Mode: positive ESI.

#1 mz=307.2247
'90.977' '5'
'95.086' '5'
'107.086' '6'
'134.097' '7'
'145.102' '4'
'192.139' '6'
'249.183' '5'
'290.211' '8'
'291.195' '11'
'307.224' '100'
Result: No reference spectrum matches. No formula scored well. Small ions: 107.086 C8H11+, 95.086 C7H11+. Observed at 285 s.

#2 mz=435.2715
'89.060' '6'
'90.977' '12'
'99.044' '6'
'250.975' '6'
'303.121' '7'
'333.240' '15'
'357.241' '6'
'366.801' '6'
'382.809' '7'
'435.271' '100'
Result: Ion formula probably C23H40NaO6+. This scan alone may not settle the call. Observed at 296 s.

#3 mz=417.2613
'90.977' '12'
'109.102' '5' C8H13+
'123.081' '4' C8H11O+
'225.142' '4'
'311.709' '5'
'315.230' '18' C19H32NaO2+
'321.865' '5'
'349.236' '19' C19H34NaO4+ (C4H4O lost)
'350.238' '7'
'417.261' '100' C23H38NaO5+ (precursor)
Result: Ion formula probably C23H38NaO5+. Observed at 319 s.

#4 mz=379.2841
'67.055' '45' C5H7+
'81.070' '100' C6H9+
'83.086' '20' C6H11+
'93.070' '23' C7H9+
'95.085' '98' C7H11+
'109.101' '41' C8H13+
'121.101' '29' C9H13+
'123.117' '31' C9H15+
'135.117' '26' C10H15+
'301.253' '41' C21H33O+ (C2H6O3 lost)
Result: Ion formula probably C23H39O4+. Observed at 332 s.

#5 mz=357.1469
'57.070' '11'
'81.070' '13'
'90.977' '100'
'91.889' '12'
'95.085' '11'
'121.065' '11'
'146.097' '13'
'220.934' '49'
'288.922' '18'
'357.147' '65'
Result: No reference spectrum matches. No formula scored well. Small ions: 146.097 C10H12N+, 121.065 C8H9O+, 95.085 C7H11+, 81.070 C6H9+, 57.070 C4H9+. Observed at 335 s.

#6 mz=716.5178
'57.070' '41' C4H9+
'59.050' '10' C3H7O+
'71.086' '38' C5H11+
'85.101' '16' C6H13+
'87.044' '18' C4H7O2+
'89.060' '32' C4H9O2+
'103.039' '100' C4H7O3+
'103.075' '9' C5H11O2+
'133.086' '23' C6H13O3+
'177.112' '9' C8H17O4+
Result: C35H74NO13+; most likely C35H70O13 as [M+NH4]+. No structure assigned. Observed at 355 s.
Structure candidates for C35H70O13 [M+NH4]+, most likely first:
49% CCCCCCCCCCCCCOCCOCCOCCOCCOCCOCCOCCOCCOCCOCCOCC(=O)O
51% none of these

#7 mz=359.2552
'83.010' '5' C2H4NaO2+
'90.977' '5'
'97.065' '4' C6H9O+
'105.034' '20' C7H5O+
'109.065' '4' C7H9O+
'123.118' '4' C9H15+
'163.075' '57' C10H11O2+
'164.079' '7'
'302.831' '4'
'359.256' '100' C21H36NaO3+ (precursor)
Result: Ion formula probably C21H36NaO3+. This scan alone may not settle the call. Observed at 362 s.

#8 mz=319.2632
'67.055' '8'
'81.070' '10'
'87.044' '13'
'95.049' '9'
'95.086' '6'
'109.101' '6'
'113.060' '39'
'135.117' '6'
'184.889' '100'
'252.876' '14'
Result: Ion formula probably C21H35O2+. Some main peaks are unassigned, so the spectrum may be mixed. Observed at 392 s.

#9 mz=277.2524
'57.070' '10' C4H9+
'67.054' '11' C5H7+
'90.977' '15'
'91.889' '16'
'95.049' '100' C6H7O+
'97.065' '10' C6H9O+
'115.076' '13'
'149.023' '12'
'157.050' '14'
'277.253' '34' C19H33O+ (precursor)
Result: Ion formula probably C19H33O+. Observed at 406 s.

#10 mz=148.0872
'66.034' '10' C4H4N+ (C4H6N2 lost)
'67.029' '100' C3H3N2+ (C5H7N lost)
'106.905' '14'
'107.060' '19' C6H7N2+ (C2H3N lost)
'108.068' '14' C6H8N2+•
'108.904' '14'
'122.071' '12' C6H8N3+ (C2H2 lost)
'123.965' '12'
'124.968' '15'
'148.087' '58' C8H10N3+ (precursor)
Result: Ion formula probably C8H10N3+. Observed at 495 s.

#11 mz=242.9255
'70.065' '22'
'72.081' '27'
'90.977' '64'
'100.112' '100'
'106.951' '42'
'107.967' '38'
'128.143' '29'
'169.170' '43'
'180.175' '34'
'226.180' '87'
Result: Probably not a sample metabolite as such: salt cluster ion, C3HO4F3Na2K+. This scan alone may not settle the call. Observed at 498 s.

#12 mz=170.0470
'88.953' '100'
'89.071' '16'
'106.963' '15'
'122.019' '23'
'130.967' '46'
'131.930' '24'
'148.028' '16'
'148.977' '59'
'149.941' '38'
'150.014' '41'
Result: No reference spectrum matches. No formula scored well. Observed at 505 s.
